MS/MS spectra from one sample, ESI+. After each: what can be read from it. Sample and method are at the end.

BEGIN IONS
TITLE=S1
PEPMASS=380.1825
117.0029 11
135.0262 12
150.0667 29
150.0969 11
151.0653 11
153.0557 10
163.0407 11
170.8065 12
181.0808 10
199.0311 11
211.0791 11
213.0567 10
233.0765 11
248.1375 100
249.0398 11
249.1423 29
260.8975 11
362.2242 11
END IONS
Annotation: Tentative composition C18H26N3O6+. This scan alone may not settle the call. Elutes at 234 s.
Peak assignments: 249.0398 C12H9O6+; 233.0765 C8H13N2O6+; 181.0808 C5H13N2O5+; 150.0667 C7H8N3O+

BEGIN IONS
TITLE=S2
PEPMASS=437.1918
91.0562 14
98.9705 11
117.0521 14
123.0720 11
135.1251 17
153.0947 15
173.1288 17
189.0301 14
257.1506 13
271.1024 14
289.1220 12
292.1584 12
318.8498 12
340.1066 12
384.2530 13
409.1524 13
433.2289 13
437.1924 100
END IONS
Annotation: Tentative composition C24H30NaO6+. This scan alone may not settle the call. Some main peaks are unassigned, so the spectrum may be mixed. Elutes at 364 s.

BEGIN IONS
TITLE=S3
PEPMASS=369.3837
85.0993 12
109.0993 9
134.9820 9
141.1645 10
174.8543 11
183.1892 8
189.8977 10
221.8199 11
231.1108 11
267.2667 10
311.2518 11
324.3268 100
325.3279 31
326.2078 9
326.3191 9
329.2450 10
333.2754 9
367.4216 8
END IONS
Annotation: Tentative composition C23H49N2O+. Elutes at 474 s.
Ranked candidates for C23H48N2O [M+H]+: 46% Stearamidopropyl dimethylamine, CCCCCCCCCCCCCCCCCC(=O)NCCCN(C)C; 10% N-[3-(dimethylamino)propyl]-16-methylheptadecanamide, CC(C)CCCCCCCCCCCCCCC(=O)NCCCN(C)C; 4% N-[1-(dimethylamino)propan-2-yl]octadecanamide, CCCCCCCCCCCCCCCCCC(=O)NC(C)CN(C)C; 40% other
Peak assignments: 324.3268 C21H42NO+; 267.2667 C18H35O+; 141.1645 C10H21+

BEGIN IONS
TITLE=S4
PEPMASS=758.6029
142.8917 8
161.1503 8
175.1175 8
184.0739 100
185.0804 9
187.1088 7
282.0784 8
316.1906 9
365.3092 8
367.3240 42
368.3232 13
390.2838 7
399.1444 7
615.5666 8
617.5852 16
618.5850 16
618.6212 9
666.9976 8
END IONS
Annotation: Tentative composition C43H85NO7P+. Elutes at 480 s.
Peak assignments: 618.6212 C41H80NO2+; 618.5850 C40H76NO3+; 617.5852 C41H77O3+; 367.3240 C26H41N+•; 316.1906 C19H26NO3+; 185.0804 C9H13O4+; 184.0739 C5H15NO4P+

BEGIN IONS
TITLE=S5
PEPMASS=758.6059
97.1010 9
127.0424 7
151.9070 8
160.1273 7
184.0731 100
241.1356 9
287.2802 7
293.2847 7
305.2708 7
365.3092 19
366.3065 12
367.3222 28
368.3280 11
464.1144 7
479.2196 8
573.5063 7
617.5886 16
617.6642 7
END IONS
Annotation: Tentative composition C43H85NO7P+. Likely class: Glycerophospholipids. Elutes at 486 s.
Peak assignments: 617.5886 C41H77O3+; 367.3222 C23H43O3+; 365.3092 C26H39N+•; 293.2847 C20H37O+; 184.0731 C5H15NO4P+; 97.1010 C7H13+

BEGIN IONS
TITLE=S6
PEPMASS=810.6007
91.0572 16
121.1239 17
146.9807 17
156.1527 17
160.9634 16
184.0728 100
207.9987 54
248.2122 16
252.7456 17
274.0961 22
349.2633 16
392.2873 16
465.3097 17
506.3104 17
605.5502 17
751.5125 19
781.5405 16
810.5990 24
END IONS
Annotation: Likely formula C46H84NO8P ([M+H]+, ion C46H85NO8P+). Elutes at 495 s.

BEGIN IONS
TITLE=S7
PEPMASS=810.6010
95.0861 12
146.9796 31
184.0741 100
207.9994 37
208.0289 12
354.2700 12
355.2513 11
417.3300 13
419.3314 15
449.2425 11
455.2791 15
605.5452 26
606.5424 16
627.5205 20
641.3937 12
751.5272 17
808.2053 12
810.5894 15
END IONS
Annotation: Likely the lipid PC 38:4 (C46H84NO8P, [M+H]+). Elutes at 508 s.
Peak assignments: 751.5272 C43H76O8P+; 606.5424 C38H72NO4+; 419.3314 C30H43O+; 355.2513 C23H33NO2+•; 208.0289 C10H9O3P+•; 207.9994 C5H7NO6P+; 184.0741 C5H15NO4P+; 95.0861 C7H11+

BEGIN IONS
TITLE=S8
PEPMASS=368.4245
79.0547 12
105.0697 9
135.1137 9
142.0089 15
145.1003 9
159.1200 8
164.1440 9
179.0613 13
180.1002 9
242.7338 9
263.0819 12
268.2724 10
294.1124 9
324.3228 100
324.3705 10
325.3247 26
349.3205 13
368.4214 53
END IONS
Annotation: By mass alone: 164.1440 C11H18N+, 145.1003 C11H13+, 105.0697 C8H9+, 79.0547 C6H7+. Formula: undetermined. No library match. Elutes at 520 s.

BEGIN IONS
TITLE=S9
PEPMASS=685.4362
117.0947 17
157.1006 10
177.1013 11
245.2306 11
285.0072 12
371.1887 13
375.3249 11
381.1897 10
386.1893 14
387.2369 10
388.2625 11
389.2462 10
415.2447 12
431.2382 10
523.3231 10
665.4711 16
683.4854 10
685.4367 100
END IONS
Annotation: Tentative composition C42H63NaO4P+. Another ion of the same compound would help confirm this. Elutes at 562 s.

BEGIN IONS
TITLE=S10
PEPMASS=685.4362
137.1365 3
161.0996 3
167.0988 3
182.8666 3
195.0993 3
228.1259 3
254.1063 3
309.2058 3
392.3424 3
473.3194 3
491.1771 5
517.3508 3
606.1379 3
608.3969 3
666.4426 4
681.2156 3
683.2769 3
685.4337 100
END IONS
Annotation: Ion formula C42H63NaO4P+; adduct and structure open. Another ion of the same compound would help confirm this. Elutes at 572 s.

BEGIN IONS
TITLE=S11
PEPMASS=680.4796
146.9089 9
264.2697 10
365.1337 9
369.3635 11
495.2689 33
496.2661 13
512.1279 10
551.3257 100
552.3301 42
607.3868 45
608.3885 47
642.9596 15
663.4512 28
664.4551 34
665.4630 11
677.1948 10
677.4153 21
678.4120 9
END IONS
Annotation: Tentative composition C42H67NO4P+. Likely class: Organic phosphoric acids and derivatives. Elutes at 576 s.
Peak assignments: 663.4512 C42H64O4P+; 608.3885 C37H55NO4P+; 551.3257 C34H48O4P+; 495.2689 C30H40O4P+; 264.2697 C18H34N+

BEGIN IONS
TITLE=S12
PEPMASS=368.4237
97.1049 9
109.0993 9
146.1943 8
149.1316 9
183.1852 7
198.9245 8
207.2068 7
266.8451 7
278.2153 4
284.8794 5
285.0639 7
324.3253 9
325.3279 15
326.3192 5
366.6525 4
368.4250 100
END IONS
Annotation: Tentative composition C25H54N+. This scan alone may not settle the call. Elutes at 584 s.

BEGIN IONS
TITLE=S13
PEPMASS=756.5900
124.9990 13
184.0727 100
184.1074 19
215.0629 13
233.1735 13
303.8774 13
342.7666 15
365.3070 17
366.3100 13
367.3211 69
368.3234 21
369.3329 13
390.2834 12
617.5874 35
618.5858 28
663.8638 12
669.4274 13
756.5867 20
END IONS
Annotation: Tentative composition C43H83NO7P+. Elutes at 606 s.
Peak assignments: 756.5867 precursor; 617.5874 C41H77O3+; 367.3211 C23H43O3+; 233.1735 C12H25O4+; 184.0727 C5H15NO4P+; 124.9990 C2H6O4P+

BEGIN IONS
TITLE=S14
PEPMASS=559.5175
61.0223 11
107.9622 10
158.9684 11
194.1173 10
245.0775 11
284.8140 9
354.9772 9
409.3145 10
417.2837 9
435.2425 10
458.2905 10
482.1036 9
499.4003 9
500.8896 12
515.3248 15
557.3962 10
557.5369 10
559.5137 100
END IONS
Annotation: Tentative composition C34H68N2NaO2+. Another ion of the same compound would help confirm this. Elutes at 635 s.

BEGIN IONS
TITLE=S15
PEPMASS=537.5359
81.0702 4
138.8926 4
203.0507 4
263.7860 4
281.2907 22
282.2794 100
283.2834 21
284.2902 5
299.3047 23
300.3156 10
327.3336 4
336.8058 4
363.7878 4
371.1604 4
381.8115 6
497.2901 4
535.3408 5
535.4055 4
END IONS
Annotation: Tentatively N-[2-(hexadecanoylamino)ethyl]hexadecanamide, CCCCCCCCCCCCCCCC(=O)NCCNC(=O)CCCCCCCCCCCCCCC or a related isomer (C34H68N2O2, [M+H]+). Elutes at 645 s.
Ranked candidates for C34H68N2O2 [M+H]+: 66% N-[2-(hexadecanoylamino)ethyl]hexadecanamide, CCCCCCCCCCCCCCCC(=O)NCCNC(=O)CCCCCCCCCCCCCCC; 34% other
Peak assignments: 299.3047 C18H39N2O+; 282.2794 C18H36NO+; 81.0702 C6H9+

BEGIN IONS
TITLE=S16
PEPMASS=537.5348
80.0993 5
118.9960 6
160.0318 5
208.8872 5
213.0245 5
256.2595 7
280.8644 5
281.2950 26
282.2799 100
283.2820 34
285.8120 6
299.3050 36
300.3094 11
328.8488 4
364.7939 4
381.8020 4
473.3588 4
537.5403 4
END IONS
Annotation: Likely formula C34H68N2O2 ([M+H]+, ion C34H69N2O2+). This scan alone may not settle the call. Elutes at 647 s.
Ranked candidates for C34H68N2O2 [M+H]+: 27% N-[2-(hexadecanoylamino)ethyl]hexadecanamide, CCCCCCCCCCCCCCCC(=O)NCCNC(=O)CCCCCCCCCCCCCCC; 4% 2-hexyl-N-[2-(2-hexyldecanoylamino)ethyl]decanamide, CCCCCCCCC(CCCCCC)C(=O)NCCNC(=O)C(CCCCCC)CCCCCCCC; 69% other
Peak assignments: 537.5403 precursor; 299.3050 C18H39N2O+; 282.2799 C18H36NO+; 281.2950 C18H37N2+

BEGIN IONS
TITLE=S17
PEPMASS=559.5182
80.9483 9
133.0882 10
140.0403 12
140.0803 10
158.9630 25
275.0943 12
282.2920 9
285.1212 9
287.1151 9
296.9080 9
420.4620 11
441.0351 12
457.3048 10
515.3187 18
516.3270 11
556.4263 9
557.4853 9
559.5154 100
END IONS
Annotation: Tentative composition C34H68N2NaO2+. Another ion of the same compound would help confirm this. Elutes at 674 s.

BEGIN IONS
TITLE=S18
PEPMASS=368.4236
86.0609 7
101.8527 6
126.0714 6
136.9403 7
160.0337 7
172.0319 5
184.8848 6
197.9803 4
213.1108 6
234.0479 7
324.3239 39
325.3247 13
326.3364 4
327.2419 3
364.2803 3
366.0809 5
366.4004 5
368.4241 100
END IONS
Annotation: Tentative composition C25H54N+. This scan alone may not settle the call. Elutes at 679 s.

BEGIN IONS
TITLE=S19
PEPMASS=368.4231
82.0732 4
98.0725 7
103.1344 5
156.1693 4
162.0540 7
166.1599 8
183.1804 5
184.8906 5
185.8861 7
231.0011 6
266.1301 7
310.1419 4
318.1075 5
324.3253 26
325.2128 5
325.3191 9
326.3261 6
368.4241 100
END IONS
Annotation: Tentative composition C25H54N+. This scan alone may not settle the call. Elutes at 743 s.

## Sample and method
Source: Mus musculus
MS platform: maXis
Preparation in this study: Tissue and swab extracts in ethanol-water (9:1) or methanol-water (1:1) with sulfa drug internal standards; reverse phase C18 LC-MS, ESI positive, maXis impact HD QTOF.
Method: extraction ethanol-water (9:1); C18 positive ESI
Genotype: specific pathogen free
Sex: female
Extract: ethanol-water (9:1)
Health: healthy
Data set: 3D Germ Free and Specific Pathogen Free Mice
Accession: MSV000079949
